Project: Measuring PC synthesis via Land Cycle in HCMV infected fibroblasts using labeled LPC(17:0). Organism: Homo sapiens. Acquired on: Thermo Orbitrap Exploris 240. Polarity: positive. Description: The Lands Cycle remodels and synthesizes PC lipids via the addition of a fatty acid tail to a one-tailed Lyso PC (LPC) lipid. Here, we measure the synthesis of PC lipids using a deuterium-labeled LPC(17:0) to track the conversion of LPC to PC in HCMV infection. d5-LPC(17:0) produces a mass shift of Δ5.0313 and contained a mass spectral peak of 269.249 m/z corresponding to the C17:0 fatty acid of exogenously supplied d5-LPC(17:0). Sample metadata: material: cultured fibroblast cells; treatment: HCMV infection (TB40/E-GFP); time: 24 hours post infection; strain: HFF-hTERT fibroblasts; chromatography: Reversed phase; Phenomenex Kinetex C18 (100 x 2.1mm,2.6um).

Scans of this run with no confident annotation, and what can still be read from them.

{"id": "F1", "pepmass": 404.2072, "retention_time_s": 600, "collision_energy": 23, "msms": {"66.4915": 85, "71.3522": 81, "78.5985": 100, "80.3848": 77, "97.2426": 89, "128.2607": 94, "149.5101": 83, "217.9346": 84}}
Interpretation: Tentative composition C22H30NO6+. A better scan would help confirm this. Much of the strong signal is not assigned to this ion.

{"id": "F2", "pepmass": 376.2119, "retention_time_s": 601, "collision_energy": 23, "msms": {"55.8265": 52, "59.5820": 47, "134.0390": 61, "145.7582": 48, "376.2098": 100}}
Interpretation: Tentative composition C21H30NO5+. A better scan would help confirm this. Much of the strong signal is not assigned to this ion.

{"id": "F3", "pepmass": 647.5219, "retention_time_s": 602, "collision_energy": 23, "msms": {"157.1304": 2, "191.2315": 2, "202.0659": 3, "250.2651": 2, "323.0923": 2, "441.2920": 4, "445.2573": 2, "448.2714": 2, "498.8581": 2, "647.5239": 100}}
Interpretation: Tentative composition C38H72NaO6+. This ion alone may not settle the call. The spectrum may be mixed.

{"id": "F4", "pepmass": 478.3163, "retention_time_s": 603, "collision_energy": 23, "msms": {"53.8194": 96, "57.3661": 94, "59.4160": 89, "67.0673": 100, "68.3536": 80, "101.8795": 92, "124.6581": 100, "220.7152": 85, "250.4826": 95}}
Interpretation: Tentative composition C27H44NO6+. A better scan would help confirm this. Much of the strong signal is not assigned to this ion.

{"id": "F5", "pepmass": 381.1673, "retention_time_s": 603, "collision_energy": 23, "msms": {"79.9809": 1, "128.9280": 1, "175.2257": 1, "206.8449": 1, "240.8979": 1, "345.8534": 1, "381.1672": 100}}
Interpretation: Tentative composition C21H26NaO5+. This ion alone may not settle the call.

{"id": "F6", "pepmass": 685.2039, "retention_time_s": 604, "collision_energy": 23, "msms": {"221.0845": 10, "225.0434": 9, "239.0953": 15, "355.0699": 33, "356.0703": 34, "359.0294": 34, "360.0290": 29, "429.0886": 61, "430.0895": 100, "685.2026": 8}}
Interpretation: Reads as siloxane background ion. (p = 0.95)

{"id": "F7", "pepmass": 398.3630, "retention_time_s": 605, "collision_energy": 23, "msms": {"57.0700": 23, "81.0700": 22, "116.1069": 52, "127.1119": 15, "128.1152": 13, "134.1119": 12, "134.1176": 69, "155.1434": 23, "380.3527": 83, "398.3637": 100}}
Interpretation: Tentatively the lipid FA 18:1 amide of diisopropanolamine (C24H47NO3, [M+H]+). (p = 0.58) The spectrum may be mixed.
Fragment ions: 57.0700 C4H9+; 81.0700 C6H9+; 116.1069 C6H14NO+; 127.1119 C8H15O+; 134.1176 C6H16NO2+; 155.1434 C10H19O+; 380.3527 C24H46NO2+ (loss of H2O); 398.3637 precursor

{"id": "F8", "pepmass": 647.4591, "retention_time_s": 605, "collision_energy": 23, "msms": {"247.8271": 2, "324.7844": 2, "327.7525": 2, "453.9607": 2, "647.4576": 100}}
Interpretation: Tentative composition C42H64O3P+. A better scan would help confirm this.

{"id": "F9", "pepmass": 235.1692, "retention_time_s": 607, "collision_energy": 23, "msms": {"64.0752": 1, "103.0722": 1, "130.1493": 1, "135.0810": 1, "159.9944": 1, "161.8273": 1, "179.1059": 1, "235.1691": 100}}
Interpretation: Likely formula C15H22O2 ([M+H]+, ion C15H23O2+).

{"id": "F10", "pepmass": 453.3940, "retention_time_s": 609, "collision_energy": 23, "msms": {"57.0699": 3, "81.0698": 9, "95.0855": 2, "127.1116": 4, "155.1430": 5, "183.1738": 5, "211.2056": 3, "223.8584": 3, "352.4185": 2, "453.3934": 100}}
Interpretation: Tentative composition C28H53O4+. (p = 0.85).
Fragment ions: 57.0699 C4H9+; 81.0698 C6H9+; 95.0855 C7H11+; 127.1116 C8H15O+; 155.1430 C10H19O+; 183.1738 C12H23O+; 211.2056 C14H27O+; 453.3934 precursor
Candidates for C28H52O4 [M+H]+, with the chance of each: 25% bis(8-methylnonyl) cyclohexane-1,2-dicarboxylate, CC(C)CCCCCCCOC(=O)C1CCCCC1C(=O)OCCCCCCCC(C)C; 10% CCCCCCCCCCCCCOC(=O)C1CCCCC1C(=O)OCCCCC(C)C; 9% CC(C)CCCCCCCCCCCCCOC(=O)C1CCCCC1C(=O)OCC(C)C; 8% CCCCCCCOC(=O)C1CCCCC1C(=O)OCCCCCCCCCCC(C)C; 7% CCCCCCCCOC(=O)C1CCCCC1C(=O)OCCCCCCCCCC(C)C; 41% other

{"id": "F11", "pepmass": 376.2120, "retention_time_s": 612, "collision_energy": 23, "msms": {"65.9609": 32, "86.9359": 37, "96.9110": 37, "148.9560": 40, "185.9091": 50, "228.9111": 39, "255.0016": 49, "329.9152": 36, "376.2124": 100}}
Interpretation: Tentative composition C21H30NO5+. A better scan would help confirm this. Much of the strong signal is not assigned to this ion.

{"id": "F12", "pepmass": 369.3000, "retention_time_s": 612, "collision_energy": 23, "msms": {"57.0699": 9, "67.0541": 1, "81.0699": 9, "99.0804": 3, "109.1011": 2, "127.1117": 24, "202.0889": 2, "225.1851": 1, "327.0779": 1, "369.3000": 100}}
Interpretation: Tentative composition C22H41O4+.
Fragment ions: 57.0699 C4H9+; 67.0541 C5H7+; 81.0699 C6H9+; 99.0804 C6H11O+; 109.1011 C8H13+; 127.1117 C8H15O+; 225.1851 C14H25O2+ (loss of C8H16O2); 369.3000 precursor

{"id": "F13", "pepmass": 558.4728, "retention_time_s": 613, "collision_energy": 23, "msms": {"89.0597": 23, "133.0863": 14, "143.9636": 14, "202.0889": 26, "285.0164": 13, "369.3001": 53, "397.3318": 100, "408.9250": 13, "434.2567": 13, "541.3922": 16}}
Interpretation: Likely formula C32H60O6 ([M+NH4]+, ion C32H64NO6+). A better scan would help confirm this. (p = 0.92).
Fragment ions: 369.3001 C22H41O4+ (loss of C10H23NO2); 397.3318 C24H45O4+ (loss of C8H19NO2)

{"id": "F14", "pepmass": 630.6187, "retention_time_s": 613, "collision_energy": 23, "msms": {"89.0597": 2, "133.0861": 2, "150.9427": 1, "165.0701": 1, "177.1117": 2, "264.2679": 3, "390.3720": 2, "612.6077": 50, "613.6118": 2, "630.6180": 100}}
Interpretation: Precursor loses H2O to 612.6077. Candidate ion formulas, none certain: C42H80NO2+ (score 0.97, explains 47%). Assuming C42H80NO2+: peaks explained: 612.6077 C42H78NO+, 264.2679 C18H34N+. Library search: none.

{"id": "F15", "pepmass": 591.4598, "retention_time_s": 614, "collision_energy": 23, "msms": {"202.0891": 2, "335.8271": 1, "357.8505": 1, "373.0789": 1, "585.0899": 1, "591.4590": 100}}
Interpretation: Composition C34H64NaO6+; not identified further. This ion alone may not settle the call.

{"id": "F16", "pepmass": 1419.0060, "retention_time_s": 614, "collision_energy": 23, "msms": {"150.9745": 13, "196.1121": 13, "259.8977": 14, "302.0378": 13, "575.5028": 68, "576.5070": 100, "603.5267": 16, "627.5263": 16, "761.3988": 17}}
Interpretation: Tentative composition C77H146NO17P2+. Much of the strong signal is not assigned to this ion.

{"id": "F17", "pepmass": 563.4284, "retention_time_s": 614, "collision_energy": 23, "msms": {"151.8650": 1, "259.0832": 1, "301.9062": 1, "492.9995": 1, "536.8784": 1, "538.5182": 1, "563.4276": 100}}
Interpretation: Tentative composition C32H60NaO6+. This ion alone may not settle the call.

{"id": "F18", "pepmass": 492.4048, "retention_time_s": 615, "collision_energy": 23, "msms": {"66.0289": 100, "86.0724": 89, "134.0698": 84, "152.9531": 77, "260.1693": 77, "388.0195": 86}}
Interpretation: Tentative composition C30H54NO4+. A better scan would help confirm this. Much of the strong signal is not assigned to this ion.

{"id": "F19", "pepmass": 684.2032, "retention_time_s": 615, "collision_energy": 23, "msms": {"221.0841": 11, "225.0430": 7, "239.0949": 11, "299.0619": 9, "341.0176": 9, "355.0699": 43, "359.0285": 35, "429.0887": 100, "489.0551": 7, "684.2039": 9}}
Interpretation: Reads as siloxane background ion. (p = 0.95)

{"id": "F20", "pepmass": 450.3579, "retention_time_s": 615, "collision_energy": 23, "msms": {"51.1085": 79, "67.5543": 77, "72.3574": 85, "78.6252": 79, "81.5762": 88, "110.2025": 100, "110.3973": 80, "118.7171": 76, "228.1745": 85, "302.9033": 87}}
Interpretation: Tentative composition C27H48NO4+. Much of the strong signal is not assigned to this ion.

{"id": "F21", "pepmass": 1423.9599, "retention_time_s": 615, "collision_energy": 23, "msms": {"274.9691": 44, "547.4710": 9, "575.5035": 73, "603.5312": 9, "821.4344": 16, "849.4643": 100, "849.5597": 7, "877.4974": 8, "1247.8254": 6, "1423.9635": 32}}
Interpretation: Tentative composition C77H142NaO17P2+. Much of the strong signal is not assigned to this ion.

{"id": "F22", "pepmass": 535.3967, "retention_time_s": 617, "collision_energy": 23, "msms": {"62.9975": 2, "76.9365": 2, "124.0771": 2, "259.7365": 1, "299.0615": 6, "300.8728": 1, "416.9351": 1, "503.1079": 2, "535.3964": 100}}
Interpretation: Tentative composition C30H56NaO6+. This ion alone may not settle the call.

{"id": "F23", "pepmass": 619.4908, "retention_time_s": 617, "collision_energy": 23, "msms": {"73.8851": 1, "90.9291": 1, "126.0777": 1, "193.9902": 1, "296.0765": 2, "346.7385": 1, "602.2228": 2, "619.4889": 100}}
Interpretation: Tentative composition C36H68NaO6+. This ion alone may not settle the call.

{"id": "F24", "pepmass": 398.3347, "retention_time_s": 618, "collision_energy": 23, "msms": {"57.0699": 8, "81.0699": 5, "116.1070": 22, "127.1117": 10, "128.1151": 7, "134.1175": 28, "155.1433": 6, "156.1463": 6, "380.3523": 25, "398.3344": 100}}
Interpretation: Composition C24H45O4+; not identified further. What was isolated is the M+1 isotope of that ion.

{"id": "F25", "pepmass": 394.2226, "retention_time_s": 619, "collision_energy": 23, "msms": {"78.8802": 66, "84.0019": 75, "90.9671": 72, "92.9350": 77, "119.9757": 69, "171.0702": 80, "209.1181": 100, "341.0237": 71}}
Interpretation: Tentative composition C21H32NO6+. This ion alone may not settle the call.

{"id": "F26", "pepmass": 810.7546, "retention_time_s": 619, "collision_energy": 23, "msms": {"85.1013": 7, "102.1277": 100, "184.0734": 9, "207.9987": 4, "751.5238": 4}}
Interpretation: Tentative composition C50H100NO6+. (p = 0.89).
Fragment ions: 85.1013 C6H13+

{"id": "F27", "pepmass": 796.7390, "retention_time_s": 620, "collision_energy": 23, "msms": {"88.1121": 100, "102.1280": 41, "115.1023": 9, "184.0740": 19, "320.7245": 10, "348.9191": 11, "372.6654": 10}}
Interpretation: Composition C49H98NO6+; not identified further. A better scan would help confirm this. (p = 0.91)

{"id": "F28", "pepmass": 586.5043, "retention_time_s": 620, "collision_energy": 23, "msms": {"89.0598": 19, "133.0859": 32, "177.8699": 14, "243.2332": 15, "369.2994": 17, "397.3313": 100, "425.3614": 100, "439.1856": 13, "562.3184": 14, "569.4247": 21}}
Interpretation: Tentative composition C34H68NO6+.
Fragment ions: 369.2994 C22H41O4+; 397.3313 C24H45O4+ (loss of C10H23NO2); 425.3614 C26H49O4+ (loss of C8H19NO2)

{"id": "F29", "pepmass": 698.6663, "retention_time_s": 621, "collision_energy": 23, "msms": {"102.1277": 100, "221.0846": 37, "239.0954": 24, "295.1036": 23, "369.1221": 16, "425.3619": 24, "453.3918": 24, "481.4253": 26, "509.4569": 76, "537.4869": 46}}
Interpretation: Tentative composition C43H88NO5+. Much of the strong signal is not assigned to this ion. The spectrum may be mixed.

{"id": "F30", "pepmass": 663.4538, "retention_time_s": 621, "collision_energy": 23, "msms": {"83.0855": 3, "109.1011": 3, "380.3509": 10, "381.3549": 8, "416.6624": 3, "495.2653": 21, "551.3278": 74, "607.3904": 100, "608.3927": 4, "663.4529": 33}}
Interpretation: Likely Tris(2,4-di-tert-butylphenyl)phosphate, CC(C)(C)c1ccc(OP(=O)(Oc2ccc(C(C)(C)C)cc2C(C)(C)C)Oc2ccc(C(C)(C)C)cc2C(C)(C)C)c(C(C)(C)C)c1 (C42H63O4P, [M+H]+). Class: Organic phosphoric acids and derivatives. (p = 0.77).
Fragment ions: 495.2653 C30H40O4P+ (loss of C12H24); 551.3278 C34H48O4P+ (loss of C8H16); 607.3904 C38H56O4P+ (loss of C4H8); 663.4529 precursor
Candidates for C42H63O4P [M+H]+, with the chance of each: 77% Tris(2,4-di-tert-butylphenyl)phosphate, CC(C)(C)c1ccc(OP(=O)(Oc2ccc(C(C)(C)C)cc2C(C)(C)C)Oc2ccc(C(C)(C)C)cc2C(C)(C)C)c(C(C)(C)C)c1; 23% other
